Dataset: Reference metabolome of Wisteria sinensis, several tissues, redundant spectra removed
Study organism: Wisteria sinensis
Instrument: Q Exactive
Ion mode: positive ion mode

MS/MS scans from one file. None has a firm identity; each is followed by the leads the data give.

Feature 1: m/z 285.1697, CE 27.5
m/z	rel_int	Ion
55.0551	23	C4H7+
57.0344	38	C3H5O+
67.0551	33	C5H7+
69.0707	15	C5H9+
79.0550	33	C6H7+
81.0342	100	C5H5O+
81.0706	45	C6H9+
83.0499	15	C5H7O+
83.0863	32	C6H11+
85.0291	59	C4H5O2+
91.0548	34	C7H7+ (C8H18O5 lost)
93.0705	21	C7H9+ (C8H16O5 lost)
95.0498	42	C6H7O+ (C9H18O4 lost)
95.0860	16	C7H11+ (C8H14O5 lost)
105.0703	29	C8H9+ (C7H16O5 lost)
107.0859	15	C8H11+ (C7H14O5 lost)
111.0810	16	C7H11O+ (C8H14O4 lost)
119.0859	28	C9H11+ (C6H14O5 lost)
121.1013	15	C9H13+ (C6H12O5 lost)
131.0856	16	C10H11+ (C5H14O5 lost)
147.1168	28	C11H15+ (C4H10O5 lost)
157.1014	18	C12H13+ (C3H12O5 lost)
175.1120	27	C12H15O+ (C3H10O4 lost)
193.1226	89	C12H17O2+ (C3H8O3 lost)
211.1330	56	C12H19O3+ (C3H6O2 lost)
269.0447	28
270.0525	32
285.1693	55	C15H25O5+ precursor
Best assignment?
C15H25O5+; most likely C15H24O5 as [M+H]+. No structure assigned. Class: Fatty Acyls.
Possible structures for C15H24O5 [M+H]+ (probability): O=C(CCCCCCCc1ccco1)OCC(O)CO (in silico) 11%; CCC=CCC1C(=O)CCC1CC(=O)OCC(O)CO 10%; not listed 79%

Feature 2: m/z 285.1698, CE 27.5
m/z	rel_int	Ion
55.0551	37	C4H7+
57.0344	77	C3H5O+
67.0551	53	C5H7+
79.0550	55	C6H7+
81.0342	100	C5H5O+
81.0705	70	C6H9+
83.0862	38	C6H11+
85.0291	99	C4H5O2+
91.0548	73	C7H7+ (C8H18O5 lost)
93.0705	38	C7H9+ (C8H16O5 lost)
95.0497	56	C6H7O+ (C9H18O4 lost)
95.0861	37	C7H11+ (C8H14O5 lost)
105.0703	61	C8H9+ (C7H16O5 lost)
107.0860	25	C8H11+ (C7H14O5 lost)
119.0858	63	C9H11+ (C6H14O5 lost)
121.1015	32	C9H13+ (C6H12O5 lost)
131.0857	39	C10H11+ (C5H14O5 lost)
133.1012	32	C10H13+ (C5H12O5 lost)
145.1014	39	C11H13+ (C4H12O5 lost)
147.1171	36	C11H15+ (C4H10O5 lost)
157.1014	44	C12H13+ (C3H12O5 lost)
159.1170	25	C12H15+ (C3H10O5 lost)
171.1166	33	C13H15+ (C2H10O5 lost)
173.1328	43	C13H17+ (C2H8O5 lost)
175.1117	34	C12H15O+ (C3H10O4 lost)
193.1225	98	C12H17O2+ (C3H8O3 lost)
211.1329	54	C12H19O3+ (C3H6O2 lost)
285.1728	46	C15H25O5+ precursor
Identity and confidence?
C15H25O5+; most likely C15H24O5 as [M+H]+. No structure assigned.
Possible structures for C15H24O5 [M+H]+ (probability): O=C(CCCCCCCc1ccco1)OCC(O)CO (in silico) 11%; CCC=CCC1C(=O)CCC1CC(=O)OCC(O)CO 10%; not listed 79%

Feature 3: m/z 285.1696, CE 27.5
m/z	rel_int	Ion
55.0551	27	C4H7+
57.0344	46	C3H5O+
67.0551	43	C5H7+
69.0707	11	C5H9+
79.0549	42	C6H7+
81.0342	100	C5H5O+
81.0706	51	C6H9+
83.0498	23	C5H7O+
83.0862	36	C6H11+
85.0290	79	C4H5O2+
91.0548	57	C7H7+ (C8H18O5 lost)
93.0704	29	C7H9+ (C8H16O5 lost)
95.0497	43	C6H7O+ (C9H18O4 lost)
95.0861	20	C7H11+ (C8H14O5 lost)
105.0703	38	C8H9+ (C7H16O5 lost)
107.0860	14	C8H11+ (C7H14O5 lost)
111.0809	20	C7H11O+ (C8H14O4 lost)
119.0859	29	C9H11+ (C6H14O5 lost)
121.1013	16	C9H13+ (C6H12O5 lost)
129.0701	19	C10H9+ (C5H16O5 lost)
131.0858	16	C10H11+ (C5H14O5 lost)
133.1014	20	C10H13+ (C5H12O5 lost)
147.1170	28	C11H15+ (C4H10O5 lost)
157.1011	25	C12H13+ (C3H12O5 lost)
175.1118	24	C12H15O+ (C3H10O4 lost)
193.1224	82	C12H17O2+ (C3H8O3 lost)
211.1329	52	C12H19O3+ (C3H6O2 lost)
285.1694	59	C15H25O5+ precursor
Best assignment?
C15H25O5+; most likely C15H24O5 as [M+H]+. No structure assigned. Class: Fatty Acyls.
Possible structures for C15H24O5 [M+H]+ (probability): O=C(CCCCCCCc1ccco1)OCC(O)CO (in silico) 11%; CCC=CCC1C(=O)CCC1CC(=O)OCC(O)CO 10%; not listed 79%

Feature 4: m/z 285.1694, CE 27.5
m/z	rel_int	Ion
55.0551	11	C4H7+
57.0344	13	C3H5O+
67.0550	15	C5H7+
79.0549	17	C6H7+
81.0342	100	C5H5O+
81.0705	20	C6H9+
83.0498	8	C5H7O+
83.0862	20	C6H11+
85.0291	17	C4H5O2+
91.0548	17	C7H7+ (C8H18O5 lost)
93.0703	13	C7H9+ (C8H16O5 lost)
95.0497	26	C6H7O+ (C9H18O4 lost)
95.0859	8	C7H11+ (C8H14O5 lost)
105.0703	15	C8H9+ (C7H16O5 lost)
111.0807	9	C7H11O+ (C8H14O4 lost)
119.0858	14	C9H11+ (C6H14O5 lost)
121.1015	9	C9H13+ (C6H12O5 lost)
129.0699	9	C10H9+ (C5H16O5 lost)
131.0856	8	C10H11+ (C5H14O5 lost)
147.1169	9	C11H15+ (C4H10O5 lost)
157.1011	11	C12H13+ (C3H12O5 lost)
175.1118	12	C12H15O+ (C3H10O4 lost)
193.1223	46	C12H17O2+ (C3H8O3 lost)
211.1324	15	C12H19O3+ (C3H6O2 lost)
253.0863	8
257.0446	16
267.1581	10
285.1688	8	C15H25O5+ precursor
What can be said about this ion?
C15H25O5+; most likely C15H24O5 as [M+H]+. No structure assigned. Class: Fatty Acyls.
Possible structures for C15H24O5 [M+H]+ (probability): O=C(CCCCCCCc1ccco1)OCC(O)CO (in silico) 11%; CCC=CCC1C(=O)CCC1CC(=O)OCC(O)CO 10%; not listed 79%

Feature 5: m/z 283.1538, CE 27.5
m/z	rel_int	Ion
55.0551	12	C4H7+
57.0343	11	C3H5O+
67.0550	20	C5H7+
69.0706	10	C5H9+
79.0549	31	C6H7+
81.0705	24	C6H9+
83.0498	5	C5H7O+
83.0862	9	C6H11+
91.0547	10	C7H7+ (C8H16O5 lost)
93.0704	42	C7H9+ (C8H14O5 lost)
95.0497	9	C6H7O+ (C9H16O4 lost)
95.0860	44	C7H11+ (C8H12O5 lost)
97.0288	5	C5H5O2+ (C10H18O3 lost)
97.0652	5	C6H9O+ (C9H14O4 lost)
99.0445	5	C5H7O2+ (C10H16O3 lost)
105.0702	9	C8H9+ (C7H14O5 lost)
107.0495	13	C7H7O+ (C8H16O4 lost)
107.0859	30	C8H11+ (C7H12O5 lost)
117.0701	14	C9H9+ (C6H14O5 lost)
119.0858	12	C9H11+ (C6H12O5 lost)
121.0649	7	C8H9O+ (C7H14O4 lost)
121.1014	16	C9H13+ (C6H10O5 lost)
135.1168	52	C10H15+ (C5H8O5 lost)
145.1012	30	C11H13+ (C4H10O5 lost)
163.1117	70	C11H15O+ (C4H8O4 lost)
181.1223	17	C11H17O2+ (C4H6O3 lost)
227.1277	100	C12H19O4+ (C3H4O lost)
283.1537	20	C15H23O5+ precursor
Best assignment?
C15H23O5+; most likely C15H22O5 as [M+H]+. No structure assigned.

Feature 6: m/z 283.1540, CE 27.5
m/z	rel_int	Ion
55.0187	7	C3H3O+
55.0551	18	C4H7+
57.0343	12	C3H5O+
67.0550	24	C5H7+
69.0707	10	C5H9+
79.0549	31	C6H7+
81.0706	26	C6H9+
83.0497	7	C5H7O+
83.0862	9	C6H11+
91.0549	16	C7H7+ (C8H16O5 lost)
93.0704	50	C7H9+ (C8H14O5 lost)
95.0497	12	C6H7O+ (C9H16O4 lost)
95.0861	40	C7H11+ (C8H12O5 lost)
97.0649	7	C6H9O+ (C9H14O4 lost)
105.0704	12	C8H9+ (C7H14O5 lost)
107.0495	14	C7H7O+ (C8H16O4 lost)
107.0859	38	C8H11+ (C7H12O5 lost)
111.0444	7	C6H7O2+ (C9H16O3 lost)
117.0701	13	C9H9+ (C6H14O5 lost)
119.0858	9	C9H11+ (C6H12O5 lost)
121.0652	7	C8H9O+ (C7H14O4 lost)
121.1016	18	C9H13+ (C6H10O5 lost)
135.1169	59	C10H15+ (C5H8O5 lost)
145.1012	33	C11H13+ (C4H10O5 lost)
163.1118	79	C11H15O+ (C4H8O4 lost)
181.1223	19	C11H17O2+ (C4H6O3 lost)
227.1278	100	C12H19O4+ (C3H4O lost)
283.1539	30	C15H23O5+ precursor
Best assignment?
C15H23O5+; most likely C15H22O5 as [M+H]+. No structure assigned.

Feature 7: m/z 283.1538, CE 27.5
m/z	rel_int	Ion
55.0550	16	C4H7+
57.0342	11	C3H5O+
67.0551	25	C5H7+
69.0707	12	C5H9+
79.0549	37	C6H7+
81.0706	31	C6H9+
83.0498	7	C5H7O+
83.0861	12	C6H11+
91.0547	14	C7H7+ (C8H16O5 lost)
93.0705	52	C7H9+ (C8H14O5 lost)
95.0495	12	C6H7O+ (C9H16O4 lost)
95.0860	47	C7H11+ (C8H12O5 lost)
97.0654	9	C6H9O+ (C9H14O4 lost)
105.0702	13	C8H9+ (C7H14O5 lost)
107.0495	12	C7H7O+ (C8H16O4 lost)
107.0860	34	C8H11+ (C7H12O5 lost)
109.1017	6	C8H13+ (C7H10O5 lost)
117.0702	14	C9H9+ (C6H14O5 lost)
119.0860	12	C9H11+ (C6H12O5 lost)
121.0651	7	C8H9O+ (C7H14O4 lost)
121.1015	17	C9H13+ (C6H10O5 lost)
135.1169	53	C10H15+ (C5H8O5 lost)
145.1014	35	C11H13+ (C4H10O5 lost)
163.1119	64	C11H15O+ (C4H8O4 lost)
181.1221	20	C11H17O2+ (C4H6O3 lost)
209.1177	7	C12H17O3+ (C3H6O2 lost)
227.1279	100	C12H19O4+ (C3H4O lost)
283.1535	29	C15H23O5+ precursor
What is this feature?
C15H23O5+; most likely C15H22O5 as [M+H]+. No structure assigned.

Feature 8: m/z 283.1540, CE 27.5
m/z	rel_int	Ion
55.0187	28	C3H3O+
55.0551	23	C4H7+
67.0551	62	C5H7+
79.0549	45	C6H7+
81.0705	44	C6H9+
83.0498	60	C5H7O+
91.0547	29	C7H7+ (C8H16O5 lost)
93.0705	56	C7H9+ (C8H14O5 lost)
95.0496	17	C6H7O+ (C9H16O4 lost)
95.0861	21	C7H11+ (C8H12O5 lost)
97.0653	17	C6H9O+ (C9H14O4 lost)
107.0496	20	C7H7O+ (C8H16O4 lost)
107.0860	28	C8H11+ (C7H12O5 lost)
109.1016	19	C8H13+ (C7H10O5 lost)
111.0444	100	C6H7O2+ (C9H16O3 lost)
111.0808	26	C7H11O+ (C8H12O4 lost)
119.0858	21	C9H11+ (C6H12O5 lost)
121.1014	45	C9H13+ (C6H10O5 lost)
131.0856	17	C10H11+ (C5H12O5 lost)
135.1169	44	C10H15+ (C5H8O5 lost)
145.1012	37	C11H13+ (C4H10O5 lost)
153.1275	36	C10H17O+ (C5H6O4 lost)
163.1118	67	C11H15O+ (C4H8O4 lost)
173.0964	24	C12H13O+ (C3H10O4 lost)
181.1222	65	C11H17O2+ (C4H6O3 lost)
191.1068	43	C12H15O2+ (C3H8O3 lost)
227.1275	41	C12H19O4+ (C3H4O lost)
283.1538	92	C15H23O5+ precursor
What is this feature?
Best ion formula, uncertain: C15H23O5+. The call may need more than this one scan.

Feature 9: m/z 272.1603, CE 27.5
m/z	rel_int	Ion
56.0504	40	C3H6N+
62.0608	12	C2H8NO+
71.0499	34	C4H7O+
81.0705	3
82.0295	21	C4H4NO+ (C8H18N2O3 lost)
82.0657	3
88.0764	8	C4H10NO+ (C8H12N2O3 lost)
99.0557	7	C4H7N2O+ (C8H15NO3 lost)
102.0553	4
113.0964	10	C7H13O+ (C5H9N3O3 lost)
125.0712	40	C6H9N2O+ (C6H13NO3 lost)
160.0718	3
240.1342	95	C11H18N3O3+ (CH4O lost)
254.1749	5
272.1605	100	C12H22N3O4+ precursor
What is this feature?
Best ion formula, uncertain: C12H22N3O4+.

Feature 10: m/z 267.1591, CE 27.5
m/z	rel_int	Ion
55.0551	8	C4H7+
57.0344	21	C3H5O+
67.0551	14	C5H7+
69.0705	3
79.0550	15	C6H7+ (C9H16O4 lost)
81.0342	100	C5H5O+ (C10H18O3 lost)
81.0706	17	C6H9+ (C9H14O4 lost)
83.0498	6	C5H7O+ (C10H16O3 lost)
83.0862	14	C6H11+ (C9H12O4 lost)
91.0548	18	C7H7+ (C8H16O4 lost)
93.0704	7	C7H9+ (C8H14O4 lost)
95.0497	20	C6H7O+ (C9H16O3 lost)
95.0859	7	C7H11+ (C8H12O4 lost)
105.0703	16	C8H9+ (C7H14O4 lost)
107.0493	4	C7H7O+ (C8H16O3 lost)
107.0861	4	C8H11+ (C7H12O4 lost)
111.0811	6	C7H11O+ (C8H12O3 lost)
119.0860	13	C9H11+ (C6H12O4 lost)
121.1014	5	C9H13+ (C6H10O4 lost)
129.0701	6	C10H9+ (C5H14O4 lost)
131.0854	8	C10H11+ (C5H12O4 lost)
133.1012	4
147.1168	10	C11H15+ (C4H8O4 lost)
149.0960	3
157.1015	8	C12H13+ (C3H10O4 lost)
175.1121	9	C12H15O+ (C3H8O3 lost)
193.1224	20	C12H17O2+ (C3H6O2 lost)
267.1591	47	C15H23O4+ precursor
What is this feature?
C15H23O4+; most likely C15H22O4 as [M+H]+. No structure assigned.
Possible structures for C15H22O4 [M+H]+ (probability): O=C(CCCCCCCc1ccco1)OCC1CO1 (in silico) 14%; not listed 86%

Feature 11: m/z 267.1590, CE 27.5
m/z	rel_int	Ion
55.0551	7	C4H7+
57.0343	20	C3H5O+
67.0550	13	C5H7+
69.0706	4	C5H9+ (C10H14O4 lost)
79.0549	12	C6H7+ (C9H16O4 lost)
81.0341	100	C5H5O+ (C10H18O3 lost)
81.0705	16	C6H9+ (C9H14O4 lost)
83.0498	6	C5H7O+ (C10H16O3 lost)
83.0862	15	C6H11+ (C9H12O4 lost)
91.0548	18	C7H7+ (C8H16O4 lost)
93.0705	7	C7H9+ (C8H14O4 lost)
95.0496	23	C6H7O+ (C9H16O3 lost)
95.0861	7	C7H11+ (C8H12O4 lost)
105.0703	14	C8H9+ (C7H14O4 lost)
107.0496	5	C7H7O+ (C8H16O3 lost)
107.0862	4
111.0808	8	C7H11O+ (C8H12O3 lost)
119.0857	13	C9H11+ (C6H12O4 lost)
121.1014	4	C9H13+ (C6H10O4 lost)
129.0701	7	C10H9+ (C5H14O4 lost)
131.0856	8	C10H11+ (C5H12O4 lost)
133.1012	4
147.1168	8	C11H15+ (C4H8O4 lost)
149.0962	5	C10H13O+ (C5H10O3 lost)
157.1011	8	C12H13+ (C3H10O4 lost)
175.1117	8	C12H15O+ (C3H8O3 lost)
193.1224	20	C12H17O2+ (C3H6O2 lost)
267.1590	46	C15H23O4+ precursor
Identity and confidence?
C15H23O4+; most likely C15H22O4 as [M+H]+. No structure assigned.
Possible structures for C15H22O4 [M+H]+ (probability): O=C(CCCCCCCc1ccco1)OCC1CO1 (in silico) 14%; not listed 86%

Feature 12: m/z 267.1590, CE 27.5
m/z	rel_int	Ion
53.0395	4	C4H5+
55.0551	9	C4H7+
57.0344	19	C3H5O+
67.0550	13	C5H7+
69.0706	4	C5H9+ (C10H14O4 lost)
79.0549	11	C6H7+ (C9H16O4 lost)
81.0342	100	C5H5O+ (C10H18O3 lost)
81.0706	13	C6H9+ (C9H14O4 lost)
83.0498	6	C5H7O+ (C10H16O3 lost)
83.0862	14	C6H11+ (C9H12O4 lost)
91.0548	18	C7H7+ (C8H16O4 lost)
93.0704	8	C7H9+ (C8H14O4 lost)
95.0497	21	C6H7O+ (C9H16O3 lost)
95.0860	5	C7H11+ (C8H12O4 lost)
105.0703	13	C8H9+ (C7H14O4 lost)
107.0496	5	C7H7O+ (C8H16O3 lost)
111.0806	5	C7H11O+ (C8H12O3 lost)
119.0858	13	C9H11+ (C6H12O4 lost)
121.1014	5	C9H13+ (C6H10O4 lost)
129.0698	7	C10H9+ (C5H14O4 lost)
131.0857	8	C10H11+ (C5H12O4 lost)
133.1014	4
147.1170	8	C11H15+ (C4H8O4 lost)
149.0965	4
157.1011	9	C12H13+ (C3H10O4 lost)
175.1122	8	C12H15O+ (C3H8O3 lost)
193.1224	20	C12H17O2+ (C3H6O2 lost)
267.1589	45	C15H23O4+ precursor
Best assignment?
C15H23O4+; most likely C15H22O4 as [M+H]+. No structure assigned.
Possible structures for C15H22O4 [M+H]+ (probability): O=C(CCCCCCCc1ccco1)OCC1CO1 (in silico) 14%; not listed 86%

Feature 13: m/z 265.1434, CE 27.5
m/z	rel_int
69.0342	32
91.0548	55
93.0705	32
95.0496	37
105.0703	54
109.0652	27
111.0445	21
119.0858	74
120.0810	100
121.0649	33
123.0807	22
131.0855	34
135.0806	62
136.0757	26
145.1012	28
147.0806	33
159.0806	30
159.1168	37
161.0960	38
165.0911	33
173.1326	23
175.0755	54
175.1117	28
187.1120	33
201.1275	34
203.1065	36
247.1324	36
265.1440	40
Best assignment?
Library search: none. No confident formula. Precursor loses H2O to 247.1324, CH2O2 + H2O to 201.1275, C6H10O4 to 119.0858. Low-mass fragments fit 173.1326 C13H17+, 159.1168 C12H15+, 145.1012 C11H13+, 135.0806 C9H11O+, 131.0855 C10H11+, 123.0807 C8H11O+, 121.0649 C8H9O+, 120.0810 C8H10N+, 119.0858 C9H11+, 111.0445 C6H7O2+, 109.0652 C7H9O+, 105.0703 C8H9+, 95.0496 C6H7O+, 91.0548 C7H7+. Commonly read as 120.0810 (phenylalanine immonium), 91.0548 (benzyl or tropylium), though other structures fit.

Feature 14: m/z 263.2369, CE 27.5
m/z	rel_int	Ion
55.0551	16	C4H7+
57.0708	12	C4H9+
67.0551	89	C5H7+ (C13H24O lost)
69.0706	19	C5H9+ (C13H22O lost)
71.0862	8	C5H11+ (C13H20O lost)
79.0549	26	C6H7+ (C12H24O lost)
81.0706	100	C6H9+ (C12H22O lost)
83.0862	16	C6H11+ (C12H20O lost)
91.0548	19	C7H7+ (C11H24O lost)
93.0704	28	C7H9+ (C11H22O lost)
95.0861	90	C7H11+ (C11H20O lost)
104.9927	14
105.0703	14	C8H9+ (C10H22O lost)
107.0860	16	C8H11+ (C10H20O lost)
109.1016	50	C8H13+ (C10H18O lost)
119.0860	16	C9H11+ (C9H20O lost)
121.1014	20	C9H13+ (C9H18O lost)
123.1171	19	C9H15+ (C9H16O lost)
133.1014	16	C10H13+ (C8H18O lost)
135.1169	11	C10H15+ (C8H16O lost)
137.1325	8	C10H17+ (C8H14O lost)
147.1170	12	C11H15+ (C7H16O lost)
149.1326	9	C11H17+ (C7H14O lost)
161.1326	11	C12H17+ (C6H14O lost)
165.1643	9	C12H21+ (C6H10O lost)
217.0745	10
245.2265	33	C18H29+ (H2O lost)
263.2371	68	C18H31O+ precursor
Which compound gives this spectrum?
Composition C18H31O+; not identified further. Class: Fatty Acyls.

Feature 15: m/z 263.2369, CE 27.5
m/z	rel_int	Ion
55.0551	17	C4H7+
57.0708	12	C4H9+
67.0550	85	C5H7+ (C13H24O lost)
69.0707	17	C5H9+ (C13H22O lost)
79.0549	23	C6H7+ (C12H24O lost)
81.0705	100	C6H9+ (C12H22O lost)
83.0862	14	C6H11+ (C12H20O lost)
91.0548	18	C7H7+ (C11H24O lost)
93.0704	21	C7H9+ (C11H22O lost)
95.0860	93	C7H11+ (C11H20O lost)
97.0653	8	C6H9O+ (C12H22 lost)
105.0704	14	C8H9+ (C10H22O lost)
107.0859	12	C8H11+ (C10H20O lost)
109.1016	45	C8H13+ (C10H18O lost)
119.0856	13	C9H11+ (C9H20O lost)
121.1015	18	C9H13+ (C9H18O lost)
123.1170	20	C9H15+ (C9H16O lost)
133.1014	15	C10H13+ (C8H18O lost)
135.1170	9	C10H15+ (C8H16O lost)
137.1322	8	C10H17+ (C8H14O lost)
147.1168	10	C11H15+ (C7H16O lost)
149.1326	9	C11H17+ (C7H14O lost)
151.1483	9	C11H19+ (C7H12O lost)
161.1325	11	C12H17+ (C6H14O lost)
163.1481	9	C12H19+ (C6H12O lost)
165.1639	9	C12H21+ (C6H10O lost)
245.2265	36	C18H29+ (H2O lost)
263.2369	72	C18H31O+ precursor
Best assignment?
Composition C18H31O+; not identified further. Class: Fatty Acyls.

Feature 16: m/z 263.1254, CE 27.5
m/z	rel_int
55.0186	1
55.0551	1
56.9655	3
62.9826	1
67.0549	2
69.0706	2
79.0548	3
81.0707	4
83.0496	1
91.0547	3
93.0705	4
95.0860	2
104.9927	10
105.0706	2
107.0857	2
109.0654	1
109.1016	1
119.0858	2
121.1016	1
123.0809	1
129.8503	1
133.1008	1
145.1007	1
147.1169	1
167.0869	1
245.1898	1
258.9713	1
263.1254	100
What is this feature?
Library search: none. No confident formula. Low-mass fragments fit 147.1169 C11H15+, 133.1008 C10H13+, 123.0809 C8H11O+, 121.1016 C9H13+, 119.0858 C9H11+, 109.1016 C8H13+, 109.0654 C7H9O+, 107.0857 C8H11+, 95.0860 C7H11+, 91.0547 C7H7+, 83.0496 C5H7O+, 79.0548 C6H7+. Commonly read as 91.0547 (benzyl or tropylium), though other structures fit.

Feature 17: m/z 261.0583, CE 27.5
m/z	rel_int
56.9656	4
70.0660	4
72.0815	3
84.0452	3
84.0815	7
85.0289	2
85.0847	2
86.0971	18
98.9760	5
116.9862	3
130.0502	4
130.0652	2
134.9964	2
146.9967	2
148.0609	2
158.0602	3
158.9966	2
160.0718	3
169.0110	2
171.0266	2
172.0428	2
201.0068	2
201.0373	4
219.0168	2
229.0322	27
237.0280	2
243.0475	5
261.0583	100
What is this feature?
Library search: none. No confident formula. Precursor loses H2O to 243.0475, CH4O to 229.0322, C2H4O2 to 201.0373. Low-mass fragments fit 130.0502 C5H8NO3+, 85.0289 C4H5O2+.

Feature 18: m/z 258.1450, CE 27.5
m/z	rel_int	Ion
56.0504	10	C3H6N+
56.9655	1
57.0344	2	C3H5O+
61.0405	2
70.0660	2	C4H8N+ (C7H12N2O4 lost)
72.0452	10	C3H6NO+ (C8H14N2O3 lost)
72.0816	5	C4H10N+ (C7H10N2O4 lost)
74.0244	2	C2H4NO2+ (C9H16N2O2 lost)
74.0607	2	C3H8NO+ (C8H12N2O3 lost)
81.0706	2	C6H9+ (C5H11N3O4 lost)
84.0814	1	C5H10N+ (C6H10N2O4 lost)
86.0969	1	C5H12N+ (C6H8N2O4 lost)
88.0763	2	C4H10NO+ (C7H10N2O3 lost)
98.0970	1	C6H12N+ (C5H8N2O4 lost)
99.0558	7	C4H7N2O+ (C7H13NO3 lost)
102.0552	1	C4H8NO2+ (C7H12N2O2 lost)
113.0715	2	C5H9N2O+ (C6H11NO3 lost)
114.0665	7	C4H8N3O+ (C7H12O3 lost)
117.0663	2	C4H9N2O2+ (C7H11NO2 lost)
149.0234	4
160.0718	10	C5H10N3O3+ (C6H10O lost)
168.1131	4	C8H14N3O+ (C3H6O3 lost)
212.1395	6	C10H18N3O2+ (CH2O2 lost)
214.1188	15	C9H16N3O3+ (C2H4O lost)
231.0654	3
234.9916	2
240.1352	4	C11H18N3O3+ (H2O lost)
258.1450	100	C11H20N3O4+ precursor
Best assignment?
C11H20N3O4+; most likely C11H19N3O4 as [M+H]+. No structure assigned.

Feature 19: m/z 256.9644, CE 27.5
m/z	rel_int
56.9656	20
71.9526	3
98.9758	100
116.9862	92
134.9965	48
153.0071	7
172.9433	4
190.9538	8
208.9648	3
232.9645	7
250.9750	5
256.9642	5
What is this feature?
Reads as inorganic or metal-containing ion.
